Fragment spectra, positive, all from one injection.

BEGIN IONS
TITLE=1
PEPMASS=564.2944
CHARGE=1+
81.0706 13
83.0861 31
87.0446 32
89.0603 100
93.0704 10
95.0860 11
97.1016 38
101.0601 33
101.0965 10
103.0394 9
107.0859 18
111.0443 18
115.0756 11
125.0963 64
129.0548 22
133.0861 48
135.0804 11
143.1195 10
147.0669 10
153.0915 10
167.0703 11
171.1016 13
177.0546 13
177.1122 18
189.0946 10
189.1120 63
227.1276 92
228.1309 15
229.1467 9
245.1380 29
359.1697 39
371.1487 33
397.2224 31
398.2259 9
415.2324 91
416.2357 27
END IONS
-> Small ions: 129.0548 C6H9O3+, 115.0756 C6H11O2+, 111.0443 C6H7O2+, 107.0859 C8H11+, 103.0394 C4H7O3+, 101.0965 C6H13O+, 101.0601 C5H9O2+, 97.1016 C7H13+, 95.0860 C7H11+, 93.0704 C7H9+, 89.0603 C4H9O2+, 87.0446 C4H7O2+, 83.0861 C6H11+, 81.0706 C6H9+. RT 4.4 min.

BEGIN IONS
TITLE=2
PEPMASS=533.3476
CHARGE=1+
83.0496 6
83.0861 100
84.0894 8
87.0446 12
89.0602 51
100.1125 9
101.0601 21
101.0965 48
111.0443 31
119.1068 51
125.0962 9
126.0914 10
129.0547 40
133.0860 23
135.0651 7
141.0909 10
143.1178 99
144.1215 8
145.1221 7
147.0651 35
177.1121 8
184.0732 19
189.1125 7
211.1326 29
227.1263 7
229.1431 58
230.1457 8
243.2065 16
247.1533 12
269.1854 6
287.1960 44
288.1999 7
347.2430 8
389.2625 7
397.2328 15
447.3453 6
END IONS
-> Small ions: 119.1068 C6H15O2+, 111.0443 C6H7O2+, 101.0965 C6H13O+, 101.0601 C5H9O2+, 100.1125 C6H14N+, 89.0602 C4H9O2+, 87.0446 C4H7O2+, 83.0861 C6H11+, 83.0496 C5H7O+. RT 4.4 min.

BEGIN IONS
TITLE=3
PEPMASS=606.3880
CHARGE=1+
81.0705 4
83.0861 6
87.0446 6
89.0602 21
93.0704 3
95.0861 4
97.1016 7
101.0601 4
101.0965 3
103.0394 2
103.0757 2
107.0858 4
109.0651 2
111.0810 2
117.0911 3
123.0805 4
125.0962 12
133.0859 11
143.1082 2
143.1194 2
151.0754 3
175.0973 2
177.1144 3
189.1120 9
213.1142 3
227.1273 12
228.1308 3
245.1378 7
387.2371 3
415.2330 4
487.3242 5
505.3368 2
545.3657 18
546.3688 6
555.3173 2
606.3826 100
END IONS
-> Small ions: 117.0911 C6H13O2+, 111.0810 C7H11O+, 109.0651 C7H9O+, 107.0858 C8H11+, 103.0757 C5H11O2+, 103.0394 C4H7O3+, 101.0965 C6H13O+, 101.0601 C5H9O2+, 97.1016 C7H13+, 95.0861 C7H11+, 93.0704 C7H9+, 89.0602 C4H9O2+, 87.0446 C4H7O2+, 83.0861 C6H11+, 81.0705 C6H9+. RT 4.3 min.

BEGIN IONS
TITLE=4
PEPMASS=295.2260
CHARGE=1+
79.0548 20 C6H7+
81.0705 54 C6H9+
83.0861 22 C6H11+
93.0704 41 C7H9+
95.0860 71 C7H11+
97.0651 18 C6H9O+
97.1016 19 C7H13+
99.0445 21 C5H7O2+
99.0808 22 C6H11O+
105.0702 20 C8H9+
107.0858 52 C8H11+
109.0651 18 C7H9O+
109.1015 44 C8H13+
111.0807 18 C7H11O+
119.0858 24 C9H11+
121.1014 57 C9H13+
123.0806 23 C8H11O+
123.1171 18 C9H15+
125.0598 20 C7H9O2+
125.0962 41
127.1118 22 C8H15O+
133.0649 16 C9H9O+
133.1011 23
135.1168 33 C10H15+
137.0961 19 C9H13O+
147.1168 17 C11H15+
149.1324 23 C11H17+
151.1116 18 C10H15O+
161.1324 16 C12H17+
163.1116 16 C11H15O+
177.1636 39 C13H21+
209.1170 52 C12H17O3+ loss of C6H14
211.0752 100
212.0787 17
277.2204 51
278.2218 15
END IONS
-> C18H31O3+; most likely C18H30O3 as [M+H]+. No structure assigned. RT 4.4 min.

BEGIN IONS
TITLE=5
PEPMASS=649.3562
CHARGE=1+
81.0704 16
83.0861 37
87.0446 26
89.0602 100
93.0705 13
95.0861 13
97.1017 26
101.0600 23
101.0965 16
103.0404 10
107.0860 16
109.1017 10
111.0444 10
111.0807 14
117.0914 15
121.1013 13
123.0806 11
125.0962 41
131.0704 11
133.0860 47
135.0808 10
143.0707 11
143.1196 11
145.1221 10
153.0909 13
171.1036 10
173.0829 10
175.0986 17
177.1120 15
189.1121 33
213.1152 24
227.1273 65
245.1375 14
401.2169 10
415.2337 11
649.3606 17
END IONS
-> Small ions: 143.0707 C7H11O3+, 135.0808 C9H11O+, 131.0704 C6H11O3+, 123.0806 C8H11O+, 121.1013 C9H13+, 117.0914 C6H13O2+, 111.0807 C7H11O+, 111.0444 C6H7O2+, 109.1017 C8H13+, 107.0860 C8H11+, 101.0965 C6H13O+, 101.0600 C5H9O2+, 97.1017 C7H13+, 95.0861 C7H11+, 93.0705 C7H9+, 89.0602 C4H9O2+, 87.0446 C4H7O2+, 83.0861 C6H11+, 81.0704 C6H9+. RT 4.3 min.

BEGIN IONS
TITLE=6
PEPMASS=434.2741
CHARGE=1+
81.0704 14 C6H9+
83.0861 26 C6H11+
87.0445 6 C4H7O2+
89.0602 36 C4H9O2+
93.0703 9 C7H9+
95.0860 10 C7H11+
97.1016 27 C7H13+
99.0445 7 C5H7O2+
101.0601 9 C5H9O2+
101.0965 10 C6H13O+
107.0859 14 C8H11+
109.1015 45 C8H13+
111.0444 9 C6H7O2+
111.0806 6 C7H11O+
119.0857 7 C9H11+
121.1016 6 C9H13+
125.0963 46
129.0546 7 C6H9O3+
133.0860 11
135.0807 8 C9H11O+
137.0963 6 C9H13O+
143.1191 7
153.0910 8 C9H13O2+
155.1066 10 C9H15O2+
171.1032 10
173.1174 20 C9H17O3+
189.1121 51 C9H17O4+
190.1160 6
227.1276 100 C12H19O4+
228.1311 16
229.1433 56 C12H21O4+
230.1467 9
245.1381 56 C12H21O5+
246.1411 10
399.2376 76 C21H35O7+ loss of H2O + NH3
400.2411 23
END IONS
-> C21H40NO8+; most likely C21H36O8 as [M+NH4]+. No structure assigned. RT 4.3 min.

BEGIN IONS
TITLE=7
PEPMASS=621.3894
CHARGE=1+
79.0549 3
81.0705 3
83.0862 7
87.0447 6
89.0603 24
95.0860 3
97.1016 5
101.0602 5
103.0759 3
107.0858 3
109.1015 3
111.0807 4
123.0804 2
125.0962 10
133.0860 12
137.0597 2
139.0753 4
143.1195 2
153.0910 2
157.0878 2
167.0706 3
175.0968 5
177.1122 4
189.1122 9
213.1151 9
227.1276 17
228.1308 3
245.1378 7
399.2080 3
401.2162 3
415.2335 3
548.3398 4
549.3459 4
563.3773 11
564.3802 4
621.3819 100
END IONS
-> Small ions: 111.0807 C7H11O+, 109.1015 C8H13+, 107.0858 C8H11+, 103.0759 C5H11O2+, 101.0602 C5H9O2+, 97.1016 C7H13+, 95.0860 C7H11+, 89.0603 C4H9O2+, 87.0447 C4H7O2+, 83.0862 C6H11+, 81.0705 C6H9+, 79.0549 C6H7+. RT 4.3 min.

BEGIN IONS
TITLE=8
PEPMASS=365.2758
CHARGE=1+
81.0705 8 C6H9+
83.0862 5 C6H11+
85.0655 4 C5H9O+
93.0704 6 C7H9+
95.0497 5 C6H7O+
95.0860 10 C7H11+
99.0444 9 C5H7O2+
99.0810 5 C6H11O+
101.0604 4 C5H9O2+
105.0702 5 C8H9+
107.0859 7 C8H11+
109.0652 6 C7H9O+
109.1015 7 C8H13+
117.0912 7 C6H13O2+
119.0858 5 C9H11+
121.1013 4 C9H13+
123.0807 6 C8H11O+
125.0961 5
126.0527 48 C4H9NNaO2+
133.1013 6
135.0806 4 C9H11O+
135.1169 4 C10H15+
137.0962 4 C9H13O+
143.1195 5
145.1013 4 C11H13+
149.0963 4 C10H13O+
151.1115 4 C10H15O+
152.1430 6 C10H18N+
155.1066 4 C9H15O2+
240.2320 28 C15H30NO+
241.2352 5
262.2140 38 C15H29NNaO+
263.2174 7
307.2717 51 C17H36N2NaO+ loss of C2H2O2
308.2747 13
365.2768 100 C19H38N2NaO3+ (precursor)
END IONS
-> Likely Lauramidopropyl betaine, CCCCCCCCCCCC(=O)NCCC[N+](C)(C)CC(=O)[O-] or a close isomer (C19H38N2O3, [M+Na]+). RT 4.3 min.
Candidates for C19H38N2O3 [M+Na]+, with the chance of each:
0.81 Lauramidopropyl betaine, CCCCCCCCCCCC(=O)NCCC[N+](C)(C)CC(=O)[O-]
0.19 something else

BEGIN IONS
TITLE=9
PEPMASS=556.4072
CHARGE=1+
81.0705 3
83.0861 3
85.0653 2
87.0446 7 C4H7O2+
87.0810 2
89.0602 24 C4H9O2+
93.0703 2
95.0861 3
97.0652 19 C6H9O+
97.1016 2
99.0809 5 C6H11O+
101.0601 6 C5H9O2+
101.0965 4 C6H13O+
107.0859 3
109.0651 2
109.1014 3
115.0756 100 C6H11O2+
116.0789 7
117.0912 47 C6H13O2+
118.0945 3
125.0962 5
131.0704 5 C6H11O3+
133.0860 12
143.1068 2
173.1173 5 C9H17O3+
175.1328 18 C9H19O3+
177.1123 4 C8H17O4+
233.1743 6 C12H25O4+
447.3473 4
END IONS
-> C27H58NO10+; most likely C27H54O10 as [M+NH4]+. No structure assigned. A better scan would help confirm this. RT 4.4 min.

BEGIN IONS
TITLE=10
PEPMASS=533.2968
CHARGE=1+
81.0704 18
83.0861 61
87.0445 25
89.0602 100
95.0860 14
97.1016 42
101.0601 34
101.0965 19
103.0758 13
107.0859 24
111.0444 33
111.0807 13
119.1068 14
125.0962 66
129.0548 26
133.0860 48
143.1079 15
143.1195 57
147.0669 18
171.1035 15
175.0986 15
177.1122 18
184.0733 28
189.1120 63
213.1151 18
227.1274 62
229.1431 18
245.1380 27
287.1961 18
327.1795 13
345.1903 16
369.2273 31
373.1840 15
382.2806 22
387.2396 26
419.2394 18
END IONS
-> Mass differences fit C6H10O4 to 387.2396. Ranked ion formulas (unconfirmed): C26H45O11+ (87% of fragment height); C27H41N4O7+ (94% of fragment height). If right, neutral C26H44O11, [M+H]+. Assuming C26H45O11+: fragment formulas: 387.2396 C20H35O7+, 373.1840 C18H29O8+, 369.2273 C20H33O6+, 345.1903 C17H29O7+, 327.1795 C17H27O6+, 245.1380 C12H21O5+, 229.1431 C12H21O4+, 227.1274 C12H19O4+, 189.1120 C9H17O4+, 177.1122 C8H17O4+, 129.0548 C6H9O3+, 119.1068 C6H15O2+, 111.0807 C7H11O+, 111.0444 C6H7O2+, 107.0859 C8H11+, 103.0758 C5H11O2+, 101.0965 C6H13O+, 101.0601 C5H9O2+, 97.1016 C7H13+, 95.0860 C7H11+, 89.0602 C4H9O2+, 87.0445 C4H7O2+, 83.0861 C6H11+, 81.0704 C6H9+. RT 4.3 min.

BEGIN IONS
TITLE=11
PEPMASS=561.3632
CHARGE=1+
79.0548 1 C6H7+
81.0704 1 C6H9+
83.0861 6 C6H11+
87.0446 4 C4H7O2+
89.0602 14 C4H9O2+
93.0703 1 C7H9+
95.0860 2 C7H11+
97.0651 1 C6H9O+
97.1016 2 C7H13+
101.0601 2 C5H9O2+
101.0965 2 C6H13O+
107.0858 2 C8H11+
111.0807 3 C7H11O+
117.0911 1 C6H13O2+
123.0807 1 C8H11O+
125.0599 1 C7H9O2+
125.0961 4
133.0860 7
139.0755 3 C8H11O2+
143.0703 2 C7H11O3+
143.1195 1
145.1221 2 C8H17O2+
153.0911 1 C9H13O2+
157.0859 2 C8H13O3+
175.0965 5 C8H15O4+
177.1121 2 C8H17O4+
189.1144 2
199.0963 2 C10H15O4+
213.1118 10 C11H17O4+
214.1154 1
227.1272 4 C12H19O4+
231.1257 1
369.1906 2
387.1994 3 C17H32NaO8+
401.2243 2
561.3606 100 C27H54NaO10+ (precursor)
END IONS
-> C27H54NaO10+; most likely C27H54O10 as [M+Na]+. No structure assigned. This ion alone may not settle the call. RT 4.4 min.

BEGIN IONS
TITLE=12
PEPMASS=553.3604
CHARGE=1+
81.0705 16 C6H9+
83.0861 17 C6H11+
87.0446 22 C4H7O2+
89.0602 100 C4H9O2+
93.0703 9 C7H9+
95.0860 14 C7H11+
97.0654 8 C6H9O+
99.0445 8 C5H7O2+
101.0601 35 C5H9O2+
101.0965 12 C6H13O+
103.0395 8 C4H7O3+
103.0758 14 C5H11O2+
107.0859 11 C8H11+
109.0651 8 C7H9O+
109.1016 8 C8H13+
115.0757 10 C6H11O2+
117.0548 10 C5H9O3+
117.0913 17 C6H13O2+
123.0807 8 C8H11O+
125.0962 15
131.0704 43 C6H11O3+
133.0860 48
135.0653 12 C5H11O4+
137.1325 14 C10H17+
143.1196 10
145.1224 11 C8H17O2+
154.1588 8 C10H20N+
177.1121 17 C8H17O4+
180.1384 11 C11H18NO+
189.1147 8
197.1648 44 C11H21N2O+
227.1312 7
313.2124 9
376.2953 9
419.3015 33
420.3041 10
END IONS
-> Tentative composition C26H54N2O8P+. This ion alone may not settle the call. RT 4.4 min.

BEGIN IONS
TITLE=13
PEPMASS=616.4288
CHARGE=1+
81.0705 3
83.0860 4
87.0446 8 C4H7O2+
89.0602 34 C4H9O2+
93.0704 2
95.0859 3
97.1015 4
99.0444 2
101.0600 5 C5H9O2+
101.0965 3
102.0557 2
103.0393 2
103.0758 7 C5H11O2+
107.0858 3
115.0758 2
117.0549 100 C5H9O3+
117.0912 14 C6H13O2+
118.0582 5
123.0805 3
125.0962 7
131.0704 31 C6H11O3+
132.0737 4
133.0860 15
143.1195 2
145.1224 2
149.0960 2
153.0909 2
175.0966 10 C8H15O4+
175.1328 5 C9H19O3+
177.1122 4
189.1121 6 C9H17O4+
227.1275 10 C12H19O4+
233.1415 3
245.1421 3
411.2083 2
447.3480 4
END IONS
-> C29H62NO12+; most likely C29H58O12 as [M+NH4]+. No structure assigned. RT 4.3 min.
Candidates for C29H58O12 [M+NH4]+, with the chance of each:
0.09 CC(O)COC(C)COC(C)COC(C)COC(C)COC(C)COC(C)COC(C)COC(C)COCC(=O)O (in silico)
0.04 CC(CO)OCC(C)OCC(C)OCC(C)OCC(C)OCC(C)OCC(C)OCC(C)OCC(C)OCC(=O)O (in silico)
0.87 something else

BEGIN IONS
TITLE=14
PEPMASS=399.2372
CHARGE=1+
79.0547 11 C6H7+
81.0705 27 C6H9+
83.0861 32 C6H11+
85.0654 9 C5H9O+
89.0601 7 C4H9O2+
91.0548 8 C7H7+
93.0704 16 C7H9+
95.0497 7 C6H7O+
95.0859 19 C7H11+
97.0652 8 C6H9O+
97.1016 65 C7H13+
99.0444 10 C5H7O2+
107.0858 31 C8H11+
109.0650 7 C7H9O+
109.1015 100 C8H13+
110.1048 12
111.0808 13 C7H11O+
119.0858 15 C9H11+
121.1013 8 C9H13+
123.0804 8 C8H11O+
125.0962 85
126.0995 10
133.1012 7
135.0804 12 C9H11O+
137.0960 9 C9H13O+
143.1081 9
149.0958 7 C10H13O+
153.0910 8 C9H13O2+
155.1066 12 C9H15O2+
171.1035 12
173.1173 26 C9H17O3+
189.1120 66 C9H17O4+
190.1154 9
226.2197 8
227.1274 45 C12H19O4+
399.2384 81 C21H35O7+ (precursor)
END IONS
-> C21H35O7+; most likely C21H34O7 as [M+H]+. No structure assigned. RT 4.3 min.

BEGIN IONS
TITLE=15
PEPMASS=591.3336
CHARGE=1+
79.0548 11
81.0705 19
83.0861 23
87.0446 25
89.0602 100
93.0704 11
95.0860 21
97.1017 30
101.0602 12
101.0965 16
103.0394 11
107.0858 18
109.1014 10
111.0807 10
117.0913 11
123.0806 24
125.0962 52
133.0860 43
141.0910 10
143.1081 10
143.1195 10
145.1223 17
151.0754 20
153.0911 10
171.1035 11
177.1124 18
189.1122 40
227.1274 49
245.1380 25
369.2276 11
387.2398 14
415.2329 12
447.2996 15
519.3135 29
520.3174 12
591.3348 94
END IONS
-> Small ions: 123.0806 C8H11O+, 117.0913 C6H13O2+, 111.0807 C7H11O+, 109.1014 C8H13+, 107.0858 C8H11+, 103.0394 C4H7O3+, 101.0965 C6H13O+, 101.0602 C5H9O2+, 97.1017 C7H13+, 95.0860 C7H11+, 93.0704 C7H9+, 89.0602 C4H9O2+, 87.0446 C4H7O2+, 83.0861 C6H11+, 81.0705 C6H9+, 79.0548 C6H7+. RT 4.3 min.

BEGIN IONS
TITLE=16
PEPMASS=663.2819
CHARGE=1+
83.0498 4 C5H7O+
83.0860 3
87.0446 3
89.0602 13 C4H9O2+
97.1018 2
101.0601 5 C5H9O2+
111.0443 11 C6H7O2+
125.0963 3
129.0548 4
133.0859 6
155.0702 42 C8H11O3+
156.0735 4
173.0808 100 C8H13O4+
174.0842 10
177.1123 2
189.1118 3
217.1070 12 C10H17O5+
227.1272 5 C12H19O4+
345.1541 34 C16H25O8+
346.1574 6
517.2275 7 C24H37O12+
518.2313 2
END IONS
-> Tentative composition C30H47O16+. This ion alone may not settle the call. RT 4.3 min.

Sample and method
Species: Homo sapiens
Instrument: Q Exactive
Study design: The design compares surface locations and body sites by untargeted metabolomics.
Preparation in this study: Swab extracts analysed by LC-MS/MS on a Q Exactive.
Material: skin swab
Study: MS Human habitat Group 3
Keywords: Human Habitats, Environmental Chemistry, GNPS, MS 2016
